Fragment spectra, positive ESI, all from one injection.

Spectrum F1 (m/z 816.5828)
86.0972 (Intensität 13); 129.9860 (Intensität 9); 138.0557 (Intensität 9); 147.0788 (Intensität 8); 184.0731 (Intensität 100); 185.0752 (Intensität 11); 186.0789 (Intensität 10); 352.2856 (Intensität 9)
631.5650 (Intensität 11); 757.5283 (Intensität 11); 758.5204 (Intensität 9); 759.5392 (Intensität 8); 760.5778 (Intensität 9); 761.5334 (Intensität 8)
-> Ion formula probably C46H84NNaO7P+. This ion alone may not settle the call. Eluted at 119 s.
Fragment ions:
86.0972 C5H12N+
138.0557 C7H8NO2+
147.0788 C8H12NaO+
352.2856 C21H38NO3+

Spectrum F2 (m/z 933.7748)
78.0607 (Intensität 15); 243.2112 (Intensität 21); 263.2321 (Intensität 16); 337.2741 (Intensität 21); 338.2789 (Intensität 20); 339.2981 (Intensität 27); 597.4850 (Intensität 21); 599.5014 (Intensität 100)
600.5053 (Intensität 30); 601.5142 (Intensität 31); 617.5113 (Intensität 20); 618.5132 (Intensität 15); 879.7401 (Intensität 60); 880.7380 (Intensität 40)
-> Ion formula probably C57H105O9+. Eluted at 146 s.

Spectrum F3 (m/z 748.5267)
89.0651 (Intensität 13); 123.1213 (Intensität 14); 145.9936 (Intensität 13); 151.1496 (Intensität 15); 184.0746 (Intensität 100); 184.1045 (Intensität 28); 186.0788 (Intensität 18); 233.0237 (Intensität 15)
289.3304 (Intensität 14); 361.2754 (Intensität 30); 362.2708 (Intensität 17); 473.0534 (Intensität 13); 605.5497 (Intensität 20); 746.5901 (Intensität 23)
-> Ion formula probably C43H75NO7P+. Eluted at 173 s.

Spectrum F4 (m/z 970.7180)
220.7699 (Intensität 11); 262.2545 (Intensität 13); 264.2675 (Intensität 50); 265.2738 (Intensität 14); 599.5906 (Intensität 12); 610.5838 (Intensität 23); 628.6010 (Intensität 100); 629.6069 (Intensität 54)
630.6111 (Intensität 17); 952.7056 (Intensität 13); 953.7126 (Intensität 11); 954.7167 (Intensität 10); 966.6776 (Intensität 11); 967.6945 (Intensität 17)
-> A weak lead: Hex2Cer 42:3;O2, C54H99NO13, [M+H]+. Eluted at 92 s.
Fragment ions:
262.2545 C18H32N+
264.2675 C18H34N+
628.6010 C42H78NO2+
629.6069 C39H81O5+
952.7056 C54H98NO12+ (loss of H2O)
953.7126 C54H99NO12+•

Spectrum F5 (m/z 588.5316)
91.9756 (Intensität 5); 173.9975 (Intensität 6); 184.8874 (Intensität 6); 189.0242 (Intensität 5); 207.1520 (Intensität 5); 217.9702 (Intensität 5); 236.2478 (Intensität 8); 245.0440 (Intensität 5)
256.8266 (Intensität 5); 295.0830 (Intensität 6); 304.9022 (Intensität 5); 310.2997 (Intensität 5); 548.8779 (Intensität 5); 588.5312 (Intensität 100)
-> Ion formula probably C36H71NNaO3+. This ion alone may not settle the call. Eluted at 226 s.

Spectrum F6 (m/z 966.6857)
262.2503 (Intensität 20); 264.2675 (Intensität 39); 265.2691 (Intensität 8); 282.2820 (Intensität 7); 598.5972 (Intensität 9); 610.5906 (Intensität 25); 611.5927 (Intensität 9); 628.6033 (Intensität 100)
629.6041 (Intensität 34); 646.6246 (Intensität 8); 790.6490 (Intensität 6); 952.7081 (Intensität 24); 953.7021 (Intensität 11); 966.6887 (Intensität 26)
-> Probably Hex2Cer 42:5;O2, C54H95NO13, as [M+H]+. Eluted at 139 s.
Fragment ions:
264.2675 C18H34N+
610.5906 C42H76NO+
628.6033 C42H78NO2+
966.6887 C54H96NO13+ (precursor)

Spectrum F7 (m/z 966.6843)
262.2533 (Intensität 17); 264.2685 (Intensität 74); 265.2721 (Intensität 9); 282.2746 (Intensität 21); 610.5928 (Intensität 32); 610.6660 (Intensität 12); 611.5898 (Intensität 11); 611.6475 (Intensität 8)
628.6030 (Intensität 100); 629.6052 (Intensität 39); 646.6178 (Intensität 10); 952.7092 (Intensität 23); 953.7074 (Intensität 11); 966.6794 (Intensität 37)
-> A weak lead: Hex2Cer 42:5;O2, C54H95NO13, [M+H]+. Eluted at 104 s.
Fragment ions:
262.2533 C18H32N+
264.2685 C18H34N+
610.5928 C42H76NO+
611.6475 C44H83+
628.6030 C42H78NO2+
966.6794 C54H96NO13+ (precursor)

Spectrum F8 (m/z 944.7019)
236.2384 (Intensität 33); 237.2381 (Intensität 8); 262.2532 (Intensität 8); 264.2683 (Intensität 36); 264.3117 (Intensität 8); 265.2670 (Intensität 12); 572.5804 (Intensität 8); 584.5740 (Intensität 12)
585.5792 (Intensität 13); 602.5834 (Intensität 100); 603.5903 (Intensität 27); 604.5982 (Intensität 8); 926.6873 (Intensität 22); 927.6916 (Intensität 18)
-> A weak lead: Hex2Cer 40:2;O2, C52H97NO13, [M+H]+. Eluted at 117 s.
Fragment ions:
236.2384 C16H30N+
262.2532 C18H32N+
264.2683 C18H34N+
584.5740 C40H74NO+
585.5792 C37H77O4+
602.5834 C40H76NO2+
604.5982 C40H78NO2+
926.6873 C52H96NO12+ (loss of H2O)

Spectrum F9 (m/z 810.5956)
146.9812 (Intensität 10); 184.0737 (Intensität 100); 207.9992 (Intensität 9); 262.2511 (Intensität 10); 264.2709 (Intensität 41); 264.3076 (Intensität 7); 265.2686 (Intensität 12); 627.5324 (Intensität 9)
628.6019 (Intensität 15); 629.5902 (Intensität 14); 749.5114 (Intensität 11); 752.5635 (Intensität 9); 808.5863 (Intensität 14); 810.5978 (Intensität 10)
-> Ion C46H85NO8P+, likely [M+H]+ of C46H84NO8P; structure open. Likely class: Glycerophospholipids. Eluted at 160 s.
Fragment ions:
207.9992 C5H7NO6P+
262.2511 C18H32N+
627.5324 C41H71O4+
628.6019 C42H78NO2+
752.5635 C43H79NO7P+ (loss of C3H6O)
810.5978 C46H85NO8P+ (precursor)

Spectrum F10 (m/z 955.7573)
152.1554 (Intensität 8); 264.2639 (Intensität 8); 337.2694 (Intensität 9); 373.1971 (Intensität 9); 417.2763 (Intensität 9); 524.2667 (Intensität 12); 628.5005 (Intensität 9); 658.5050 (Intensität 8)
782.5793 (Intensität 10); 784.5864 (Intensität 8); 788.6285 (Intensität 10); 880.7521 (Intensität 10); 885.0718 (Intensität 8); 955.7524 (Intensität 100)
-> Ion formula probably C57H104NaO9+. Eluted at 136 s.

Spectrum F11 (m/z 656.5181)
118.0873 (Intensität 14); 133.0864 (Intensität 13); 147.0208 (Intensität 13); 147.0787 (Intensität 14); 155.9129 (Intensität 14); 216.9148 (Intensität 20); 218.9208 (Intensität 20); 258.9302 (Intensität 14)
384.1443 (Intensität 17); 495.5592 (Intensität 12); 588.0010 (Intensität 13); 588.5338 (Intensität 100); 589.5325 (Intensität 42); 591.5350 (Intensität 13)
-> Low-mass fragments fit 133.0864 C6H13O3+, 118.0873 C5H12NO2+. Eluted at 225 s.

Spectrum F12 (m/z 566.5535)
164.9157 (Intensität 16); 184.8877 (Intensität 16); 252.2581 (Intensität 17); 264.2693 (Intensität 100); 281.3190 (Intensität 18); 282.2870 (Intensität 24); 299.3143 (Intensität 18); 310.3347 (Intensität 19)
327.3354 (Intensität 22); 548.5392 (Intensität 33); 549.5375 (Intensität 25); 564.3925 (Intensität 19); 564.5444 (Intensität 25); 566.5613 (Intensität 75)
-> Tentative formulas, best first: C36H72NO3+ (22% of fragment height). Eluted at 218 s.

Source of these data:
Acquired on: maXis
Study design: Cross-sectional and some longitudinal sputum samples from adult patients were profiled by untargeted LC-MS/MS to relate sputum metabolome to disease severity and microbiome. Samples were extracted with ethyl acetate/methanol and with ethanol.
Run type: blank
Method: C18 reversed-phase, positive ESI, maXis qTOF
Study: Cross Sectional CF Sputum Samples
Tags: cystic fibrosis, sputum
